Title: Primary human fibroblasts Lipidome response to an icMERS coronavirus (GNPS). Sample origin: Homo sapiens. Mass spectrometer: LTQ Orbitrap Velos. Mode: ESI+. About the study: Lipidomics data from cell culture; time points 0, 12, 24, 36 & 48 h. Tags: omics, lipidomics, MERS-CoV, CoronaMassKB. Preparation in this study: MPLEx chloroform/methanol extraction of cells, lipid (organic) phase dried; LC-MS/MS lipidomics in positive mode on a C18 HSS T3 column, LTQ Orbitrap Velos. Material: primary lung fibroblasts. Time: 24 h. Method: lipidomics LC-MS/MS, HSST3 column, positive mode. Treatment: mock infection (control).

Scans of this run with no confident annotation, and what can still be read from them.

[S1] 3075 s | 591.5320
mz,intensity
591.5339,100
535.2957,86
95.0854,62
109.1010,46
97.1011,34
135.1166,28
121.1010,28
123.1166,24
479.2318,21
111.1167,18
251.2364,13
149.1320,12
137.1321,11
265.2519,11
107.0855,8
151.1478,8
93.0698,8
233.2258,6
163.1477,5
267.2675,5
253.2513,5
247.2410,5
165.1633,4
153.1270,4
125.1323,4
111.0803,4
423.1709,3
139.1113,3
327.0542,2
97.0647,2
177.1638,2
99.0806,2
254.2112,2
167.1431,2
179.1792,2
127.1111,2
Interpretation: The ion is C38H71O4+. Likely class: Glycerolipids.
Annotated peaks: 93.0698: C7H9+; 95.0854: C7H11+; 97.1011: C7H13+; 107.0855: C8H11+; 109.1010: C8H13+; 111.0803: C7H11O+; 111.1167: C8H15+; 121.1010: C9H13+; 123.1166: C9H15+; 125.1323: C9H17+; 135.1166: C10H15+; 137.1321: C10H17+; 149.1320: C11H17+; 151.1478: C11H19+; 153.1270: C10H17O+; 163.1477: C12H19+; 165.1633: C12H21+; 233.2258: C17H29+; 247.2410: C18H31+; 251.2364: C17H31O+; 253.2513: C17H33O+; 265.2519: C18H33O+; 267.2675: C18H35O+; 591.5339: C38H71O4+ precursor

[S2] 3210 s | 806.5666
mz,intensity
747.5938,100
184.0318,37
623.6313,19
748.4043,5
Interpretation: Best ion formula, uncertain: C46H81NO8P+. A better scan would help confirm this.

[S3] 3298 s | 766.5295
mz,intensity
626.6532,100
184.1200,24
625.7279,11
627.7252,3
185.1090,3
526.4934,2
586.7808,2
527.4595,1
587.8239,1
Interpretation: Best ion formula, uncertain: C43H75NO8P+. The selected precursor is its M+2 isotope peak.

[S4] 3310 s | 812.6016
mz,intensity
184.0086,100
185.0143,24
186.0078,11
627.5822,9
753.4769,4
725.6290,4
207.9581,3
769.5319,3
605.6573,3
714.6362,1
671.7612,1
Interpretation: Best ion formula, uncertain: C46H85NO8P+. The selected precursor is its M+2 isotope peak.

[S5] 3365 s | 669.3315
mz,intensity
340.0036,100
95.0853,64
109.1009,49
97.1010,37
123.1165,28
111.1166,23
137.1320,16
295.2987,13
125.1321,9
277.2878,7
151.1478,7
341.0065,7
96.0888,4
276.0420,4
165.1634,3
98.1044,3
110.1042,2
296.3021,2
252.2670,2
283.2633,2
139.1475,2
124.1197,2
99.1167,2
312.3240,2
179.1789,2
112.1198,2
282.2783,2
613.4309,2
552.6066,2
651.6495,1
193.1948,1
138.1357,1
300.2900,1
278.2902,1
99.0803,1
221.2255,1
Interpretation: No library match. No confident formula. Fragments with one fitting formula: 151.1478 C11H19+, 137.1320 C10H17+, 125.1321 C9H17+, 123.1165 C9H15+, 111.1166 C8H15+, 109.1009 C8H13+, 97.1010 C7H13+, 95.0853 C7H11+.

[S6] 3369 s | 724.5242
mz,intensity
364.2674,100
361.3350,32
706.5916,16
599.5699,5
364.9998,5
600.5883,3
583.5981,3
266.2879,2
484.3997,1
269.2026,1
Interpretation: Best ion formula, uncertain: C41H75NO7P+. A better scan would help confirm this.

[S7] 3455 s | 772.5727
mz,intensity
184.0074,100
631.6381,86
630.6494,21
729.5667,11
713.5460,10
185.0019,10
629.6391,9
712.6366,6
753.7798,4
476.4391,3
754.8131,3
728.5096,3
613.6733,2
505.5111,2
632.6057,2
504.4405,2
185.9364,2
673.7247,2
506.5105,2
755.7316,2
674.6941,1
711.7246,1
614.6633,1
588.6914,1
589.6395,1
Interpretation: Best ion formula, uncertain: C43H81NO8P+. The selected precursor is its M+2 isotope peak.

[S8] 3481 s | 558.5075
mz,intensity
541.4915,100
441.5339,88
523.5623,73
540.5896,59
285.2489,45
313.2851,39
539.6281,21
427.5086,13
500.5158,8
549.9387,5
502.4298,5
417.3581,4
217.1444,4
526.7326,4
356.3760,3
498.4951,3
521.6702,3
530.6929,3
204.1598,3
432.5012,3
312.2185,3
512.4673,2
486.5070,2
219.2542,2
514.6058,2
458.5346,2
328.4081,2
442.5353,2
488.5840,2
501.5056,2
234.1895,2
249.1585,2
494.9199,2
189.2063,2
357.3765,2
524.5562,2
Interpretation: Best ion formula, uncertain: C33H68NO5+. Much of the strong signal is not assigned to this ion.

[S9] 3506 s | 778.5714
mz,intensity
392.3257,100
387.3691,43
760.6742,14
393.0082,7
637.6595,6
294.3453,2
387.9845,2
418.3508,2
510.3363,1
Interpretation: The ion is C45H81NO7P+. Likely class: Glycerophospholipids. A better scan would help confirm this.
Annotated peaks: 392.3257: C25H44O3+•

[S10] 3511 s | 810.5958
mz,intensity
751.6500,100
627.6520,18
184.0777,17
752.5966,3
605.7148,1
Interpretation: Best ion formula, uncertain: C46H85NO8P+. Much of the strong signal is not assigned to this ion.

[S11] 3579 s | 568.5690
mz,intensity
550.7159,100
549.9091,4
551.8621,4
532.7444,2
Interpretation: Likely inorganic or metal-containing ion.

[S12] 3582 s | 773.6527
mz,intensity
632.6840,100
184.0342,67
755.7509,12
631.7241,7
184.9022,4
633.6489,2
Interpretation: Best ion formula, uncertain: C44H90N2O6P+. A better scan would help confirm this.

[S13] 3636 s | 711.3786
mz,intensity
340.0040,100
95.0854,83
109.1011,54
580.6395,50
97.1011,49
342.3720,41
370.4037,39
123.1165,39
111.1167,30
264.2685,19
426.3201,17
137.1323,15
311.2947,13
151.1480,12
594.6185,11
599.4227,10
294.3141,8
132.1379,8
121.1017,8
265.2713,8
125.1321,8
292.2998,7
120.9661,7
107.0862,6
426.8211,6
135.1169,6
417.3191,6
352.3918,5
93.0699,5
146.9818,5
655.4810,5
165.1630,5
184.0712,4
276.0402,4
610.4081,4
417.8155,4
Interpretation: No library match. No confident formula. Fragments with one fitting formula: 151.1480 C11H19+, 137.1323 C10H17+, 135.1169 C10H15+, 132.1379 C7H18NO+, 125.1321 C9H17+, 123.1165 C9H15+, 121.1017 C9H13+, 111.1167 C8H15+, 109.1011 C8H13+, 97.1011 C7H13+, 95.0854 C7H11+, 93.0699 C7H9+.

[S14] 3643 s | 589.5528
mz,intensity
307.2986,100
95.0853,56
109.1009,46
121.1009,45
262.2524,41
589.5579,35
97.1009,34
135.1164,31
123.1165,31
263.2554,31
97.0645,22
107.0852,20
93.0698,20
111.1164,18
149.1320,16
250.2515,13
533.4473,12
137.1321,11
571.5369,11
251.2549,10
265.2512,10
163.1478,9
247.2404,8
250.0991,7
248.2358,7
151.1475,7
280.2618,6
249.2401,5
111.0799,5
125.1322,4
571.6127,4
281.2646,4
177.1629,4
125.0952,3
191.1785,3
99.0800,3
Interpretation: Ion C39H73O3+, likely [M+H]+ of C39H72O3; structure open.
Annotated peaks: 93.0698: C7H9+; 95.0853: C7H11+; 97.0645: C6H9O+; 97.1009: C7H13+; 107.0852: C8H11+; 109.1009: C8H13+; 111.0799: C7H11O+; 111.1164: C8H15+; 121.1009: C9H13+; 123.1165: C9H15+; 125.1322: C9H17+; 135.1164: C10H15+; 137.1321: C10H17+; 149.1320: C11H17+; 151.1475: C11H19+; 163.1478: C12H19+; 247.2404: C18H31+; 265.2512: C18H33O+; 307.2986: C21H39O+; 589.5579: C39H73O3+ precursor

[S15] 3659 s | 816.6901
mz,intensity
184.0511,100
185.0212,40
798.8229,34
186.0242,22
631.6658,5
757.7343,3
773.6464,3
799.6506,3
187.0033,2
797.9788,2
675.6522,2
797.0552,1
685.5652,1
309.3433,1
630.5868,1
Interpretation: A weak lead: SM 41:2;O2, C46H91N2O6P, [M+NH4]+.
Annotated peaks: 185.0212: C4H10O6P+

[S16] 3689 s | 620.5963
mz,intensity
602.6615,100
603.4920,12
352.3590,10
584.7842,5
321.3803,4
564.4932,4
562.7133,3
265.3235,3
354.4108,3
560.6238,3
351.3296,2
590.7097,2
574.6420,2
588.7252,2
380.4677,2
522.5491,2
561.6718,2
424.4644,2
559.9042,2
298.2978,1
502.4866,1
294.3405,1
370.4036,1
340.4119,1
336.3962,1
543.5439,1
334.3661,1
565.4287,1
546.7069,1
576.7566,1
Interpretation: Best ion formula, uncertain: C40H78NO3+. This ion alone may not settle the call.
